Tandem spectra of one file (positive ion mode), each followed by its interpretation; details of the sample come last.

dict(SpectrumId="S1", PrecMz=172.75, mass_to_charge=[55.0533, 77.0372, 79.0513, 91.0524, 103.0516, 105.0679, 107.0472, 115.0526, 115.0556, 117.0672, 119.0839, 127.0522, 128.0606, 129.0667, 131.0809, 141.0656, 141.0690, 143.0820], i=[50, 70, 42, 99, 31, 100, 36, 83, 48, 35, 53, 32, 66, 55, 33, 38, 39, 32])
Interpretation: No confident match or formula. Eluted at 1124 s.

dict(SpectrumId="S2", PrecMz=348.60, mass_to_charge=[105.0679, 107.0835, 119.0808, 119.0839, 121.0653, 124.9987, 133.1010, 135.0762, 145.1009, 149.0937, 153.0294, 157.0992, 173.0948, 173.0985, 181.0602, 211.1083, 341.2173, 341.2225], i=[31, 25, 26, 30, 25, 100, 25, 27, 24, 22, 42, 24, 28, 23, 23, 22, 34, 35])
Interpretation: By mass alone: 121.0653 C8H9O+. Eluted at 1124 s.

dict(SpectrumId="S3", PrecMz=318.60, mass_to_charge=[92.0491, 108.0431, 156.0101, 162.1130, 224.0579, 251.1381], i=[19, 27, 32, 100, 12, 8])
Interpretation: By mass alone: 92.0491 C6H6N+. Eluted at 1124 s.

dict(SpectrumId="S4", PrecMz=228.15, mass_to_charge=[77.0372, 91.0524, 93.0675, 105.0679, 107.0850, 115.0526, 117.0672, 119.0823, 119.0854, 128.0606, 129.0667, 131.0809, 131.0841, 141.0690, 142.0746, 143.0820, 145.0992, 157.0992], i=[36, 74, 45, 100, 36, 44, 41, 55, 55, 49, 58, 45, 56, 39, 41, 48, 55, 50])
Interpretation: By mass alone: 119.0854 C9H11+. Eluted at 1124 s.

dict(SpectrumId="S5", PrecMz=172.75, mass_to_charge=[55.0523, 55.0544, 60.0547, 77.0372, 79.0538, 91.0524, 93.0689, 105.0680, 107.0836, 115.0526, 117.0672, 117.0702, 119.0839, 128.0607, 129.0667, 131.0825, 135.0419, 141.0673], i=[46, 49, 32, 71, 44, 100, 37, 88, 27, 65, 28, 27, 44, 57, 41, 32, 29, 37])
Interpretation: Unassigned. Eluted at 1124 s.

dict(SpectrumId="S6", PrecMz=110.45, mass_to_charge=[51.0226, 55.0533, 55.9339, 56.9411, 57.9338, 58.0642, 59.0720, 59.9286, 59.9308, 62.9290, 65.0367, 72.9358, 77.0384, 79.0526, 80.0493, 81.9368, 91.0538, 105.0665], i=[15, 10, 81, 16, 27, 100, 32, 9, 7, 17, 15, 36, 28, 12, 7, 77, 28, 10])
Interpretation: No annotation. Eluted at 1124 s.

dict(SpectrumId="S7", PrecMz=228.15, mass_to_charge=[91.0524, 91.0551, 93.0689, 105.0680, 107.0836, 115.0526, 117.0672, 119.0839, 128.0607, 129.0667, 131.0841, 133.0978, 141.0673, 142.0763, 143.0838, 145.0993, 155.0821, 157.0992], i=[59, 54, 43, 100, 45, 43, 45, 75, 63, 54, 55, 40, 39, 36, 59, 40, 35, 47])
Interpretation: Unassigned. Eluted at 1125 s.

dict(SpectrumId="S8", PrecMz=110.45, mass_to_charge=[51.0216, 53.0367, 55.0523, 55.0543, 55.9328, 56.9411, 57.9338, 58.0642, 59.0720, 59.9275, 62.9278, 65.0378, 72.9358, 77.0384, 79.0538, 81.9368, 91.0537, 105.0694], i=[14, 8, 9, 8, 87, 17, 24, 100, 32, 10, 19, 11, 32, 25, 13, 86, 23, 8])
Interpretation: Not annotated. Eluted at 1124 s.

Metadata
Study organism: Water
Study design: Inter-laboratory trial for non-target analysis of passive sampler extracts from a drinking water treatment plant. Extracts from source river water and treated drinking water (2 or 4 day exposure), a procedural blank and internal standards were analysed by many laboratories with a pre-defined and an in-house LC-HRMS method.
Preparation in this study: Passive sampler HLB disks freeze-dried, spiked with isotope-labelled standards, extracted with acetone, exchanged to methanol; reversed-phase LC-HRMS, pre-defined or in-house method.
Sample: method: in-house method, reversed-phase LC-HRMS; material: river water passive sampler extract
Tags: Network
Accession: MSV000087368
